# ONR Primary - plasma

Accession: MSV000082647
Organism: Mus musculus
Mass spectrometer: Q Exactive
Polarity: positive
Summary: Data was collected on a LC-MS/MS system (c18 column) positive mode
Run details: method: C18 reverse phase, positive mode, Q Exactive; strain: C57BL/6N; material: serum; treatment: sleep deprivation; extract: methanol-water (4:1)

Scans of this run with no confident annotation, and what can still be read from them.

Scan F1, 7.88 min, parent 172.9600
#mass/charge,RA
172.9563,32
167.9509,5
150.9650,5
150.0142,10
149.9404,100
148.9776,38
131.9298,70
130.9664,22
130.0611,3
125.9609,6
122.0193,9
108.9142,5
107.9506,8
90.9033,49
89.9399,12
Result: Reads as inorganic or metal-containing ion. Confidence 0.80.

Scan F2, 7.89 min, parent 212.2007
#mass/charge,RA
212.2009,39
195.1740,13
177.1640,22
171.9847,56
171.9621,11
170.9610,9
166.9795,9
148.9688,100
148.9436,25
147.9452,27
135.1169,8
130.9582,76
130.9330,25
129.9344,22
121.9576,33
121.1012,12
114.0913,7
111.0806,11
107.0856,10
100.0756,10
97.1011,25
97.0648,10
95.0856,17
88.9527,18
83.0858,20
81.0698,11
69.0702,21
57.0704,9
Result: Ion formula C13H26NO+; adduct and structure open. A better scan would help confirm this. Some main peaks are unassigned, so the spectrum may be mixed.

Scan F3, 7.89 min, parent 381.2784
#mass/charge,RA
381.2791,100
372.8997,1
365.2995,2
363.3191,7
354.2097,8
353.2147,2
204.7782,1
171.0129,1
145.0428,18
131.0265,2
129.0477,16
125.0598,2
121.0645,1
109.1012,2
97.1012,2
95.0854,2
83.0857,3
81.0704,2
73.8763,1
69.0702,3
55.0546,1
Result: By mass alone: 125.0598 C7H9O2+, 121.0645 C8H9O+, 109.1012 C8H13+, 97.1012 C7H13+, 95.0854 C7H11+, 83.0857 C6H11+, 81.0704 C6H9+, 69.0702 C5H9+, 55.0546 C4H7+.

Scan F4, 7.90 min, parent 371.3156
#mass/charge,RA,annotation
371.3153,38,C22H43O4+ (precursor)
335.2943,44,C22H39O2+ loss of 2 H2O
331.2238,21,
317.2824,19,
307.2989,15,C21H39O+ loss of CH2O2 + H2O
289.2868,16,
163.1482,19,C12H19+
149.1324,29,C11H17+
139.1117,17,C9H15O+
135.1168,48,C10H15+
125.0961,17,C8H13O+
123.1168,28,C9H15+
121.1011,52,C9H13+
111.1168,18,C8H15+
109.1012,60,C8H13+
107.0855,24,C8H11+
97.1012,52,C7H13+
97.0646,19,C6H9O+
95.0855,100,C7H11+
93.0700,22,C7H9+
85.1013,33,C6H13+
83.0857,59,C6H11+
81.0700,92,C6H9+
71.0858,42,C5H11+
69.0702,40,C5H9+
67.0546,48,C5H7+
57.0703,60,C4H9+
55.0547,18,C4H7+
Result: [M+H]+ of C22H42O4; probably Docosanedioate, O=C(O)CCCCCCCCCCCCCCCCCCCCC(=O)O or a near isomer. Likely class: Fatty Acyls. Confidence 0.70.
Possible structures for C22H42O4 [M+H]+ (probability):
- Docosanedioate, O=C(O)CCCCCCCCCCCCCCCCCCCCC(=O)O, p=0.70
- none of these, p=0.30

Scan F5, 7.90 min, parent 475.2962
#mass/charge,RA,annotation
419.2339,14,C24H36O4P+ loss of C4H8
364.1755,7,
363.1721,100,C20H28O4P+
308.1118,4,
307.1087,80,C16H20O4P+
252.0500,4,
251.0466,87,C12H12O4P+
57.0704,20,C4H9+
Result: C28H44O4P+; most likely C28H43O4P as [M+H]+. No structure assigned. Confidence 0.89.
Possible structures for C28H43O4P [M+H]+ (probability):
- bis(2,4-ditert-butylphenyl) hydrogen phosphate, CC(C)(C)c1ccc(OP(=O)(O)Oc2ccc(C(C)(C)C)cc2C(C)(C)C)c(C(C)(C)C)c1, p=0.30
- bis(2,6-ditert-butylphenyl) hydrogen phosphate, CC(C)(C)c1cccc(C(C)(C)C)c1OP(=O)(O)Oc1c(C(C)(C)C)cccc1C(C)(C)C, p=0.07
- CC(C)(C)CC(C)(C)c1ccc(OP(=O)(O)Oc2ccc(C(C)(C)CC(C)(C)C)cc2)cc1, p=0.04
- bis(3,5-ditert-butylphenyl) hydrogen phosphate, CC(C)(C)c1cc(OP(=O)(O)Oc2cc(C(C)(C)C)cc(C(C)(C)C)c2)cc(C(C)(C)C)c1, p=0.03
- none of these, p=0.56

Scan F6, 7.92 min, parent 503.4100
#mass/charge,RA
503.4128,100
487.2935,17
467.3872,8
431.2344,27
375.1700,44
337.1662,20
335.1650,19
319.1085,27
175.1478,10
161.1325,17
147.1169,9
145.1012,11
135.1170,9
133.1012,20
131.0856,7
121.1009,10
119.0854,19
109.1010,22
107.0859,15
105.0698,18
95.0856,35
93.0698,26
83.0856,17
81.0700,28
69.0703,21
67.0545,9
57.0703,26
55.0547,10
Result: By mass alone: 161.1325 C12H17+, 147.1169 C11H15+, 145.1012 C11H13+, 135.1170 C10H15+, 133.1012 C10H13+, 131.0856 C10H11+, 121.1009 C9H13+, 119.0854 C9H11+, 109.1010 C8H13+, 107.0859 C8H11+, 105.0698 C8H9+, 95.0856 C7H11+, 93.0698 C7H9+, 83.0856 C6H11+, 81.0700 C6H9+, 69.0703 C5H9+, 67.0545 C5H7+, 57.0703 C4H9+, 55.0547 C4H7+.

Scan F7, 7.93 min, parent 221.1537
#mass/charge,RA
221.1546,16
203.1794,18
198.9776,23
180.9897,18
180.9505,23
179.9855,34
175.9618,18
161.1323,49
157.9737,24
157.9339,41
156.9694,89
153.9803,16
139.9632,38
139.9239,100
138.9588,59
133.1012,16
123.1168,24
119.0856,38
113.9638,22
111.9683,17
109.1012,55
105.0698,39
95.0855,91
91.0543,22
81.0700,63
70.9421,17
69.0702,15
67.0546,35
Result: Ion formula probably C14H21O2+. A better scan would help confirm this.

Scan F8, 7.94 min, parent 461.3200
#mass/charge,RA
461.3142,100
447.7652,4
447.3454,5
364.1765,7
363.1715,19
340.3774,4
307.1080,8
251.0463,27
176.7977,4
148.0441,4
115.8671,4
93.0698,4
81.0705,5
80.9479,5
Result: By mass alone: 93.0698 C7H9+, 81.0705 C6H9+.
